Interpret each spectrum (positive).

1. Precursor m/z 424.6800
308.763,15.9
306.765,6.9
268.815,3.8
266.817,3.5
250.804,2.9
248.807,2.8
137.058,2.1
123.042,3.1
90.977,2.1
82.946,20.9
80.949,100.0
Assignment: Likely inorganic or metal-containing ion. It comes off at 271 s.

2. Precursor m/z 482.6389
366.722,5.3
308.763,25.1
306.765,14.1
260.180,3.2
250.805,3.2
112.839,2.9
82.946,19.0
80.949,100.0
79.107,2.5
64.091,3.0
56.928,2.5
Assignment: Likely inorganic or metal-containing ion. It comes off at 282 s.

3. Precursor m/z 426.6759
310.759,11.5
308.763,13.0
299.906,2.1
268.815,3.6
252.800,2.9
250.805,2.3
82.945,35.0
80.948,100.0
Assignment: Likely inorganic or metal-containing ion. It comes off at 280 s.

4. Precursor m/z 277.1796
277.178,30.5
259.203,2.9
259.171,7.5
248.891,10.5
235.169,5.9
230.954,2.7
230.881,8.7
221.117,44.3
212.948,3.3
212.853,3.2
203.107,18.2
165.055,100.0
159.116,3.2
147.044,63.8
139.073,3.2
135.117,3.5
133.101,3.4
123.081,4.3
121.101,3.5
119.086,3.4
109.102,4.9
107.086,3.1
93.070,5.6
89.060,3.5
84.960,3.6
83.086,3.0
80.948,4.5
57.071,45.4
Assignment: [M+H]+ of C17H24O3; best candidate, uncertain: 3,5-Di-tert-butyl-4-hydroxycinnamic acid, (E)-, CC(C)(C)c1cc(C=CC(=O)O)cc(C(C)(C)C)c1O. Likely class: Cinnamic acids and derivatives. It comes off at 296 s.
Peaks:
  277.178 C17H25O3+ precursor
  235.169 C15H23O2+ (C2H2O lost)
  221.117 C13H17O3+ (C4H8 lost)
  203.107 C13H15O2+ (C4H10O lost)
  165.055 C9H9O3+ (C8H16 lost)
  147.044 C9H7O2+ (C8H18O lost)
  123.081 C8H11O+ (C9H14O2 lost)
  109.102 C8H13+ (C9H12O3 lost)
  93.070 C7H9+ (C10H16O3 lost)
  57.071 C4H9+
Candidates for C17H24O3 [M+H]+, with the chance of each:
  3,5-Di-tert-butyl-4-hydroxycinnamic acid, (E)-, CC(C)(C)c1cc(C=CC(=O)O)cc(C(C)(C)C)c1O (69%)
  6,8-ditert-butyl-2-hydroxy-2,3-dihydrochromen-4-one, CC(C)(C)c1cc2c(c(C(C)(C)C)c1)OC(O)CC2=O (4%)
  none of these (27%)

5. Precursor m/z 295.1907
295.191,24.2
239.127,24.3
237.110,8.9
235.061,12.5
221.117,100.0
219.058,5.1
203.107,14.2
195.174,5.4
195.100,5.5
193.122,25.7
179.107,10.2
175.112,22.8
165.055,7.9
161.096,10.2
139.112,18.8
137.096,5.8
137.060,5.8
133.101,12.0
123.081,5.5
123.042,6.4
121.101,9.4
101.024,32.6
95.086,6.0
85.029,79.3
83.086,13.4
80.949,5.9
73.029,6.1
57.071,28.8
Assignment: Likely formula C17H26O4 ([M+H]+, ion C17H27O4+). It comes off at 274 s.
Peaks:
  295.191 C17H27O4+ precursor
  239.127 C13H19O4+ (C4H8 lost)
  221.117 C13H17O3+ (C4H10O lost)
  195.174 C13H23O+ (C4H4O3 lost)
  193.122 C12H17O2+ (C5H10O2 lost)
  179.107 C11H15O2+ (C6H12O2 lost)
  175.112 C12H15O+ (C5H12O3 lost)
  165.055 C9H9O3+ (C8H18O lost)
  161.096 C11H13O+ (C6H14O3 lost)
  139.112 C9H15O+ (C8H12O3 lost)
  137.096 C9H13O+ (C8H14O3 lost)
  137.060 C8H9O2+ (C9H18O2 lost)
  133.101 C10H13+ (C7H14O4 lost)
  123.081 C8H11O+ (C9H16O3 lost)
  121.101 C9H13+ (C8H14O4 lost)
  101.024 C4H5O3+ (C13H22O lost)
  95.086 C7H11+
  85.029 C4H5O2+
  83.086 C6H11+
  73.029 C3H5O2+
  57.071 C4H9+

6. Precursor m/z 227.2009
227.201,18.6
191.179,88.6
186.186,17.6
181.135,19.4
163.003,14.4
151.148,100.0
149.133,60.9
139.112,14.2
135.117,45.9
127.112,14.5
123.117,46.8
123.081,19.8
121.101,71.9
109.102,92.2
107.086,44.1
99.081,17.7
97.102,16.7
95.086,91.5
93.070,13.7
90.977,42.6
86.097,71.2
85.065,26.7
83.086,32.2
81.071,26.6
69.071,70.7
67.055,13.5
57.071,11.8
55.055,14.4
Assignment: Neutral losses: 2 H2O to 191.179. Small ions: 151.148 C11H19+, 139.112 C9H15O+, 127.112 C8H15O+, 123.117 C9H15+, 109.102 C8H13+, 99.081 C6H11O+, 97.102 C7H13+, 95.086 C7H11+, 85.065 C5H9O+, 83.086 C6H11+, 81.071 C6H9+, 69.071 C5H9+, 67.055 C5H7+. It comes off at 277 s.

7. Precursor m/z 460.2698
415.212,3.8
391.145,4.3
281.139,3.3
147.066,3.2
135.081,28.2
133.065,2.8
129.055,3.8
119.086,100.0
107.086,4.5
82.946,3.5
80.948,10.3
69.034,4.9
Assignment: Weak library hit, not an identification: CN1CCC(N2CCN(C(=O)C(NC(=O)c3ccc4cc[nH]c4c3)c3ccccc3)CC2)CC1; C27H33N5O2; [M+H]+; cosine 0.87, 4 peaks. Formula candidates: C26H38NO6+ (75% of fragment height). Under C26H38NO6+: main product ions: 135.081 C9H11O+, 119.086 C9H11+, 107.086 C8H11+, 69.034 C4H5O+. It comes off at 292 s.

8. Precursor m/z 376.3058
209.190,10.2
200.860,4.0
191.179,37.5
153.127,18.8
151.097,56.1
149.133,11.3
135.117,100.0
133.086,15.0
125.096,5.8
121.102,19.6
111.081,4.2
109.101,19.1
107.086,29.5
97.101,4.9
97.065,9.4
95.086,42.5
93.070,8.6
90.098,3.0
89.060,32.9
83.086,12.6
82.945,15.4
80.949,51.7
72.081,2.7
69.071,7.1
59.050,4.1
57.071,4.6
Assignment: Likely formula C20H38O5 ([M+NH4]+, ion C20H42NO5+). It comes off at 282 s.
Peaks:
  191.179 C14H23+ (C6H19NO5 lost)
  153.127 C10H17O+
  151.097 C6H15O4+
  149.133 C11H17+
  135.117 C10H15+
  125.096 C8H13O+
  121.102 C9H13+
  111.081 C7H11O+
  109.101 C8H13+
  107.086 C8H11+
  97.101 C7H13+
  97.065 C6H9O+
  95.086 C7H11+
  93.070 C7H9+
  83.086 C6H11+
  69.071 C5H9+
  59.050 C3H7O+
  57.071 C4H9+

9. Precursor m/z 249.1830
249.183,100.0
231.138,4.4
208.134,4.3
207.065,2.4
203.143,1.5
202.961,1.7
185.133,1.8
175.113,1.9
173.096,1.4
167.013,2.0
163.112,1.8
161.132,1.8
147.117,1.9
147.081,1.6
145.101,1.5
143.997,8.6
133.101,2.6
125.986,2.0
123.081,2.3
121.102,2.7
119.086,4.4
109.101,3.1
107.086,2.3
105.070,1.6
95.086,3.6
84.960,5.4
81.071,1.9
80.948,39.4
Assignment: The ion is C14H26NaO2+. This ion alone may not settle the call. It comes off at 277 s.

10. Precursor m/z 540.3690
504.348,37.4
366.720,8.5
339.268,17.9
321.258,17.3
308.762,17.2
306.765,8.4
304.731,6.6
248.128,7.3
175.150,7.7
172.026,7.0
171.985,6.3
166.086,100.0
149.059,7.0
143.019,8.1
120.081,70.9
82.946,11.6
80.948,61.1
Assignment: [M+H]+ of C33H49NO5; best candidate, uncertain: Phe-DCA, CC(CCC(=O)NC(Cc1ccccc1)C(=O)O)C1CCC2C3CCC4CC(O)CCC4(C)C3CC(O)C12C. Likely class: Steroids and steroid derivatives. A better scan would help confirm this. It comes off at 300 s.
Peaks:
  504.348 C33H46NO3+ (2 H2O lost)
  339.268 C24H35O+
  321.258 C24H33+
  248.128 C14H18NO3+
  166.086 C9H12NO2+
  120.081 C8H10N+
Candidates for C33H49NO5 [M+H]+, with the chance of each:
  Phe-DCA, CC(CCC(=O)NC(Cc1ccccc1)C(=O)O)C1CCC2C3CCC4CC(O)CCC4(C)C3CC(O)C12C (67%)
  Phenylalanine conjugated chenodeoxycholic acid, CC(CCC(=O)NC(Cc1ccccc1)C(=O)O)C1CCC2C3C(O)CC4CC(O)CCC4(C)C3CCC12C (4%)
  none of these (29%)

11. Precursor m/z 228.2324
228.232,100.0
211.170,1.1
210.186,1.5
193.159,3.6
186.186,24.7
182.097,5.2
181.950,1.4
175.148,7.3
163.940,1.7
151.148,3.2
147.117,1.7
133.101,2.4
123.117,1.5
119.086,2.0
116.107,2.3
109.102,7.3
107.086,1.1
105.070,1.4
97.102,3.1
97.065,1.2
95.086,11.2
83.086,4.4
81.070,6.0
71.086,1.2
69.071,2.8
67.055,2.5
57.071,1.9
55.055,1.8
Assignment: Likely formula C14H29NO ([M+H]+, ion C14H30NO+). It comes off at 263 s.
Peaks:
  228.232 C14H30NO+ precursor
  186.186 C11H24NO+ (C3H6 lost)
  151.148 C11H19+ (C3H11NO lost)
  123.117 C9H15+ (C5H15NO lost)
  116.107 C6H14NO+ (C8H16 lost)
  109.102 C8H13+ (C6H17NO lost)
  107.086 C8H11+ (C6H19NO lost)
  97.102 C7H13+ (C7H17NO lost)
  97.065 C6H9O+ (C8H21N lost)
  95.086 C7H11+ (C7H19NO lost)
  83.086 C6H11+ (C8H19NO lost)
  81.070 C6H9+ (C8H21NO lost)
  71.086 C5H11+ (C9H19NO lost)
  69.071 C5H9+ (C9H21NO lost)
  67.055 C5H7+ (C9H23NO lost)
  57.071 C4H9+ (C10H21NO lost)
  55.055 C4H7+ (C10H23NO lost)

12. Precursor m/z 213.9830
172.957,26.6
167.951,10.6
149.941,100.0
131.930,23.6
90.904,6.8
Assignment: Likely inorganic or metal-containing ion. It comes off at 293 s.

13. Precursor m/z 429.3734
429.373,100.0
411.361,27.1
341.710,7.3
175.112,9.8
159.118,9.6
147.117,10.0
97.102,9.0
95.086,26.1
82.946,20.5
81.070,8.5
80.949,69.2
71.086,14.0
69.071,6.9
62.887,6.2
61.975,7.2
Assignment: Likely formula C29H48O2 ([M+H]+, ion C29H49O2+). It comes off at 275 s.

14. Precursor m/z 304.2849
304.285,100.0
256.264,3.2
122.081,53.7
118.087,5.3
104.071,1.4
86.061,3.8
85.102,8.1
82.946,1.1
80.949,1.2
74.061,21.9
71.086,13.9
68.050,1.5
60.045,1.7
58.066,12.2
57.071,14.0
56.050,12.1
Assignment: Tentatively N,N-bis(2-hydroxyethyl)tridecan-1-amine oxide, CCCCCCCCCCCCC[N+]([O-])(CCO)CCO or a related isomer (C17H37NO3, [M+H]+). It comes off at 267 s.
Peaks:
  304.285 C17H38NO3+ precursor
  256.264 C16H34NO+ (CH4O2 lost)
  122.081 C4H12NO3+ (C13H26 lost)
  118.087 C5H12NO2+ (C12H26O lost)
  86.061 C4H8NO+
  85.102 C6H13+
  74.061 C3H8NO+
  71.086 C5H11+
  58.066 C3H8N+
  57.071 C4H9+
  56.050 C3H6N+
Candidates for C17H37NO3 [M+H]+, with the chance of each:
  N,N-bis(2-hydroxyethyl)tridecan-1-amine oxide, CCCCCCCCCCCCC[N+]([O-])(CCO)CCO (52%)
  CCCCCCCCCCCC(C)[N+]([O-])(CCO)CCO (in silico) (3%)
  none of these (45%)

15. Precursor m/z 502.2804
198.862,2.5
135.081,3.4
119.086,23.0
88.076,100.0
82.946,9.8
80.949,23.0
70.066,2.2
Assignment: Formula candidates: C28H40NO7+ (53% of fragment height). Small ions: 119.086 C9H11+, 88.076 C4H10NO+. It comes off at 282 s.

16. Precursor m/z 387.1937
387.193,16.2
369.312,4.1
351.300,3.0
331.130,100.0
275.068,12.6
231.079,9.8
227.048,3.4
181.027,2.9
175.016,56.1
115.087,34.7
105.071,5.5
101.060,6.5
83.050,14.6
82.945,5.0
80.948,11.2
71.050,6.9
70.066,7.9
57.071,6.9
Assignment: Neutral losses: C4H8 to 331.130. Small ions: 115.087 C5H11N2O+, 105.071 C8H9+, 101.060 C5H9O2+, 83.050 C5H7O+, 71.050 C4H7O+, 70.066 C4H8N+. It comes off at 278 s.

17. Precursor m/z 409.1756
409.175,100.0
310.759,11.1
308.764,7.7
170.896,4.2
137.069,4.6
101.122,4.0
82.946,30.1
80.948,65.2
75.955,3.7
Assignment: Tentative composition C21H26N2NaO5+. This ion alone may not settle the call. Much of the strong signal is not assigned to this ion. It comes off at 278 s.

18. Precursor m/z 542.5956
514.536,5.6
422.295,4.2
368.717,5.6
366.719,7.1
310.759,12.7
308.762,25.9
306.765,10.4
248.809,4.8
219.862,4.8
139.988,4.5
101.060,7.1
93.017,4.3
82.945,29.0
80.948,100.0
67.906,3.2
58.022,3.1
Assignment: Likely inorganic or metal-containing ion. It comes off at 270 s.

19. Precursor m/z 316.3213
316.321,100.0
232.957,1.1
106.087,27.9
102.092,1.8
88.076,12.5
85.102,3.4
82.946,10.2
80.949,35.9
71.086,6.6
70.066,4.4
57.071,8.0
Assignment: The ion is C19H42NO2+. It comes off at 289 s.
Peaks:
  316.321 C19H42NO2+ precursor
  85.102 C6H13+
  71.086 C5H11+
  57.071 C4H9+

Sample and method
Mass spectrometer: Q Exactive
Study design: Mouse fecal samples from ApoE knockout mice were analysed by LC-MS/MS to validate novel bile acid conjugates annotated by the COSMIC workflow. Runs include synthetic bile acid standards, fecal samples and samples spiked with standards.
Run type: standard
Material: phenylalanine-conjugated bile acid standard
Title: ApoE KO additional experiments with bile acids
